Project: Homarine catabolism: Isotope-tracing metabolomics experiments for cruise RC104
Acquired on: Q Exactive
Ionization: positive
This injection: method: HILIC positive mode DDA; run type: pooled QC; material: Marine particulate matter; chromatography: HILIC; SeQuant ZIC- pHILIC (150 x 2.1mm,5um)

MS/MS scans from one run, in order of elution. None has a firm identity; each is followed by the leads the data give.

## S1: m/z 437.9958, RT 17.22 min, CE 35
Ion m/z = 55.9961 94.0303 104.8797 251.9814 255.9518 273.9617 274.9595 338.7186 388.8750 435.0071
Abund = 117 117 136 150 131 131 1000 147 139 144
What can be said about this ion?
Likely inorganic or metal-containing ion. (p = 0.65)

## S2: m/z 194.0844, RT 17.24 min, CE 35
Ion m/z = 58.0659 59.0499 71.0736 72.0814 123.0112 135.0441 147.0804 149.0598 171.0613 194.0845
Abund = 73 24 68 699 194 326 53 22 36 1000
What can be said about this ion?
Best ion formula, uncertain: C7H16NO3S+. (p = 0.77)

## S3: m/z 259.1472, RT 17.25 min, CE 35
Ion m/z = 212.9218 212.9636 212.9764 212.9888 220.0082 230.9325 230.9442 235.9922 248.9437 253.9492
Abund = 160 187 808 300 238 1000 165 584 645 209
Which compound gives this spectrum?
Likely inorganic or metal-containing ion. (p = 0.80)

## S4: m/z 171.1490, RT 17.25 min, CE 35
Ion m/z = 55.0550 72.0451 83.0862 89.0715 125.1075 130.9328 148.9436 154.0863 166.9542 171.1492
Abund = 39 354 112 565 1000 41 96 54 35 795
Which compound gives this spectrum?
Precursor loses C2H6O to 125.1075. Tentatively Nepsilon,nepsilon,nepsilon-trimethyllysine, C[N+](C)(C)CCCCC(N)C(=O)[O-] (C9H20N2O2, [M+H-H2O]+). This ion alone may not settle the call. (p = 0.57) The spectrum may be mixed.

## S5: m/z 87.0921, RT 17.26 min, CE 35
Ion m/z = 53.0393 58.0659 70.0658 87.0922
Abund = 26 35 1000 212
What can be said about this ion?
Precursor loses NH3 to 70.0658. C4H11N2+; most likely C4H10N2 as [M+H]+. No structure assigned. (p = 0.85).
Structure candidates for C4H10N2 [M+H]+, most likely first: 2-methylprop-1-ene-1,1-diamine, CC(C)=C(N)N 11% | 1-imino-2-methylpropan-2-amine, CC(C)(N)C=N 4% | but-3-ene-1,1-diamine, C=CCC(N)N 4% | 2-(methylideneamino)propan-2-amine, C=NC(C)(C)N 4% | pyrrolidin-3-amine, NC1CCNC1 3% | something else 74%

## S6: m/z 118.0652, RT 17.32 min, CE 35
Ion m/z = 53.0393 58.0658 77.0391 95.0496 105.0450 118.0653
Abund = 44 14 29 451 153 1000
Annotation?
Best ion formula, uncertain: C8H8N+.

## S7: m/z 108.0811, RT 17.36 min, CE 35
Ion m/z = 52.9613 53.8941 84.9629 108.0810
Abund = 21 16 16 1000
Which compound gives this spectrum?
Best ion formula, uncertain: C7H10N+. May be an in-source fragment.

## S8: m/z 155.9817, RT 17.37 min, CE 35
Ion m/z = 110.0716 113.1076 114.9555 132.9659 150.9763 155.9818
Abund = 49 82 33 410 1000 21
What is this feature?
Likely inorganic or metal-containing ion. (p = 0.80)

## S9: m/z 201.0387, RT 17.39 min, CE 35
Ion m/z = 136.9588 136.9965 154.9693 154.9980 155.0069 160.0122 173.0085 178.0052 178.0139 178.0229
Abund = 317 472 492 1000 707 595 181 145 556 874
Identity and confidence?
Precursor loses C2H4 to 173.0085, C2H6O to 154.9980. Fragments with one fitting formula: 173.0085 C6H5O6+.

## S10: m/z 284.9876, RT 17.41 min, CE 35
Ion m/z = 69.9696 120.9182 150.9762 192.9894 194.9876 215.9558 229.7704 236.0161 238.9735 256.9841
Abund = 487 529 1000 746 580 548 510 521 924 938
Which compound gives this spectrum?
Likely inorganic or metal-containing ion. (p = 0.65)

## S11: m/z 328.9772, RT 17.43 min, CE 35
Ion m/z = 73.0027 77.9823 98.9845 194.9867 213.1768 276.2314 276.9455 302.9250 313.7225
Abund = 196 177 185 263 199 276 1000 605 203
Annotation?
Likely inorganic or metal-containing ion. (p = 0.65)

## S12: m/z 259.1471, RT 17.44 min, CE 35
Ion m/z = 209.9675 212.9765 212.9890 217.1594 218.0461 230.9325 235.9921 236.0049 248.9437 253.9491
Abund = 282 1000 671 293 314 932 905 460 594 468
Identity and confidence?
Likely inorganic or metal-containing ion. A better scan would help confirm this. (p = 0.78)

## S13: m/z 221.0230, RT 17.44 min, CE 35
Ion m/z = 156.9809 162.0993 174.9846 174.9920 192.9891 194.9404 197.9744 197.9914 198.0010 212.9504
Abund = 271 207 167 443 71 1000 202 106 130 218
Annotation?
Likely inorganic or metal-containing ion. (p = 0.80)

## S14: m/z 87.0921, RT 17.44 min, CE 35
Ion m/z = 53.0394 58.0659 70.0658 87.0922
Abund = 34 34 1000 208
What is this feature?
Precursor loses NH3 to 70.0658. C4H11N2+; most likely C4H10N2 as [M+H]+. No structure assigned. (p = 0.87)

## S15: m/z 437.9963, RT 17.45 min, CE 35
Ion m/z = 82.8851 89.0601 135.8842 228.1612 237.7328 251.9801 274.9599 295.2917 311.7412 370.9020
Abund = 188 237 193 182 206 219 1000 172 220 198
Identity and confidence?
Likely inorganic or metal-containing ion. (p = 0.65)

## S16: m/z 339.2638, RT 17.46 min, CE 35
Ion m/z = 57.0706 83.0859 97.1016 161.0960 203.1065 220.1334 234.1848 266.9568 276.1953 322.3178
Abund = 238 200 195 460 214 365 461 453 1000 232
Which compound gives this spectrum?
Best ion formula, uncertain: C19H35N2O3+.

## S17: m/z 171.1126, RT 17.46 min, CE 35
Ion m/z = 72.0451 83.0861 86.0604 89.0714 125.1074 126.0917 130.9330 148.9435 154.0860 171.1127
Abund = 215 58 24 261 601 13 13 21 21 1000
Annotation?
Precursor loses CH2O2 to 125.1074. C8H15N2O2+; most likely C8H14N2O2 as [M+H]+. No structure assigned. (p = 0.84) The spectrum may be mixed.

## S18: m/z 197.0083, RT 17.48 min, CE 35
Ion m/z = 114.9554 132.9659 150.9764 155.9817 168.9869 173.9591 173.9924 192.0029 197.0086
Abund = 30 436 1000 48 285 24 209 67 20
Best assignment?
Likely inorganic or metal-containing ion. (p = 0.80)

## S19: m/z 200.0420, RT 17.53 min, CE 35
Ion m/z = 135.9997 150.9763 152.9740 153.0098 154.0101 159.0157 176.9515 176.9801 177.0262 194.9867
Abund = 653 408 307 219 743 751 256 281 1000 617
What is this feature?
No annotation.

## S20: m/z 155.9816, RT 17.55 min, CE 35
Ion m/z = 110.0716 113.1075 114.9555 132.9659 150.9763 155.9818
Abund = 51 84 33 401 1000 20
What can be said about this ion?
Likely inorganic or metal-containing ion. (p = 0.80)

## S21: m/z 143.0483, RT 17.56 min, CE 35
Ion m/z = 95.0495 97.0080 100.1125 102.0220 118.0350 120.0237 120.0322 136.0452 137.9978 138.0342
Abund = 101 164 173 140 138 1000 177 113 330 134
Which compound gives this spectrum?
Precursor loses C2H6O to 97.0080. Fragments with one fitting formula: 95.0495 C6H7O+.

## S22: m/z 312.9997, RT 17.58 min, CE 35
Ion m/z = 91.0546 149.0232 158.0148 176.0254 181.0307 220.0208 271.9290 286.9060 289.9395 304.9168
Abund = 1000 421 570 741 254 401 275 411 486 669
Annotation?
Fragments with one fitting formula: 149.0232 C8H5O3+, 91.0546 C7H7+.

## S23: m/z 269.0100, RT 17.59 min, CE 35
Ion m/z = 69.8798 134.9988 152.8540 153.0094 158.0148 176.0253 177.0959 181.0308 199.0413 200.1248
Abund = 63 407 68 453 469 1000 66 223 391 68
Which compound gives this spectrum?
Likely metal adduct ion. (p = 0.51)

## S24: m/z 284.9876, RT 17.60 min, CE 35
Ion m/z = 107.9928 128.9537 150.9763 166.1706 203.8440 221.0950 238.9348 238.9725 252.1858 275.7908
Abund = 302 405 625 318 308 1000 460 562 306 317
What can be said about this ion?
Likely inorganic or metal-containing ion. A better scan would help confirm this. (p = 0.78)

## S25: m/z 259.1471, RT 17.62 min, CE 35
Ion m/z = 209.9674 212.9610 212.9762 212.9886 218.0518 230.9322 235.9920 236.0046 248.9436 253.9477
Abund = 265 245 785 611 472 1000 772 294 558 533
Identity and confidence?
Likely inorganic or metal-containing ion. A better scan would help confirm this. (p = 0.78)

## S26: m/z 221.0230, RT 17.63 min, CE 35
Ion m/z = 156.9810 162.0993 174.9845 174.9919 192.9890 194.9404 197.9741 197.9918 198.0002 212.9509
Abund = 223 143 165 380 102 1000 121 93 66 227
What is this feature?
Likely inorganic or metal-containing ion. (p = 0.80)

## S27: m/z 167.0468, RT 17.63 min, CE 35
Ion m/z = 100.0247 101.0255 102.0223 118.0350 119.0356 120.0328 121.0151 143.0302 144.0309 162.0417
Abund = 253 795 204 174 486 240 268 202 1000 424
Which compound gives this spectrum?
Unassigned. The spectrum may be mixed.

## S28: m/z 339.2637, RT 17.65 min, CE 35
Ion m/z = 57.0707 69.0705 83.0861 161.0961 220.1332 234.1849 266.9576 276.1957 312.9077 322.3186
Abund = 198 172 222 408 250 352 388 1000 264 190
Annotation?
Fragments with one fitting formula: 83.0861 C6H11+, 69.0705 C5H9+.

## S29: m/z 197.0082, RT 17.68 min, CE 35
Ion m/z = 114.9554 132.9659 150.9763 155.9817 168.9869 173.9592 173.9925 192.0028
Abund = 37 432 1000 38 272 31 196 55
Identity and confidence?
Likely inorganic or metal-containing ion. (p = 0.80)

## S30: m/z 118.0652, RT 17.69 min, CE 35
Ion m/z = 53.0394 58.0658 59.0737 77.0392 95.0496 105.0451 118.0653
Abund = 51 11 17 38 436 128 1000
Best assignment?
Best ion formula, uncertain: C8H8N+.

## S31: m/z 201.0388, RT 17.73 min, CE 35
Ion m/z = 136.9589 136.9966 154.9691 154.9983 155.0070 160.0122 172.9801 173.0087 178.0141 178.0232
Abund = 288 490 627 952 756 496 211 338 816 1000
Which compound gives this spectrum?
Precursor loses C2H4 to 173.0087, C2H6O to 154.9983. Fragments with one fitting formula: 173.0087 C6H5O6+.

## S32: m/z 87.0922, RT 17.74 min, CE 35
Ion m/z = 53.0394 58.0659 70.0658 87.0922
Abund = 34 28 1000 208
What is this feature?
Precursor loses NH3 to 70.0658. C4H11N2+; most likely C4H10N2 as [M+H]+. No structure assigned. (p = 0.85).
Structure candidates for C4H10N2 [M+H]+, most likely first: 2-methylprop-1-ene-1,1-diamine, CC(C)=C(N)N 11% | 1-imino-2-methylpropan-2-amine, CC(C)(N)C=N 4% | but-3-ene-1,1-diamine, C=CCC(N)N 4% | 2-(methylideneamino)propan-2-amine, C=NC(C)(C)N 4% | pyrrolidin-3-amine, NC1CCNC1 3% | something else 74%

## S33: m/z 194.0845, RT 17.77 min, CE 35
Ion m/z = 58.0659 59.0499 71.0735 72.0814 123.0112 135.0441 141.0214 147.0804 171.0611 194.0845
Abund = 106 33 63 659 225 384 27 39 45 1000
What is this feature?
Best ion formula, uncertain: C7H16NO3S+. (p = 0.77)

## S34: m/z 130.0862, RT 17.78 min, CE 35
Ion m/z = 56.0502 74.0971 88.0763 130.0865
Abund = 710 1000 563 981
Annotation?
Precursor loses C2H2O to 88.0763. C6H12NO2+; most likely C6H11NO2 as [M+H]+. No structure assigned. (p = 0.81).
Structure candidates for C6H11NO2 [M+H]+, most likely first: CC(=O)N1CCOCC1 8% | 1-(3-methoxyazetidin-1-yl)ethanone, COC1CN(C(C)=O)C1 4% | something else 88%
